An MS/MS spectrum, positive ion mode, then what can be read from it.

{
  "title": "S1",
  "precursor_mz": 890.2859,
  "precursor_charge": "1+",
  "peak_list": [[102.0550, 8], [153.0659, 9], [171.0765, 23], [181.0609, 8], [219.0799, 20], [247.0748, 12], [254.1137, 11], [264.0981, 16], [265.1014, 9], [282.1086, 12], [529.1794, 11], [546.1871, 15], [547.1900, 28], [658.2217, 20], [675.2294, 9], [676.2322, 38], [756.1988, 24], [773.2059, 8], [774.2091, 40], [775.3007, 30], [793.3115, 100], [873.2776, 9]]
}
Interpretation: By mass alone: 171.0765 C7H11N2O3+, 153.0659 C7H9N2O2+, 102.0550 C4H8NO2+. No formula scored well. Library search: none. It comes off at 5.7 min.

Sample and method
Organism or sample type: Escherichia coli
MS platform: Orbitrap Fusion Lumos
Preparation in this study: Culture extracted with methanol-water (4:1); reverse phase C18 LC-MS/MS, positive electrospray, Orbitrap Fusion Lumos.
Sample metadata: method: C18 reverse phase, positive ESI, Orbitrap Fusion Lumos; bile acid set: conjugated (TG); extract: methanol-water (4:1); strain: BL21(DE3); treatment: taurocholic acid and glycocholic acid; material: bacterial culture; genotype: expressing Bifidobacterium bile salt hydrolase
Project: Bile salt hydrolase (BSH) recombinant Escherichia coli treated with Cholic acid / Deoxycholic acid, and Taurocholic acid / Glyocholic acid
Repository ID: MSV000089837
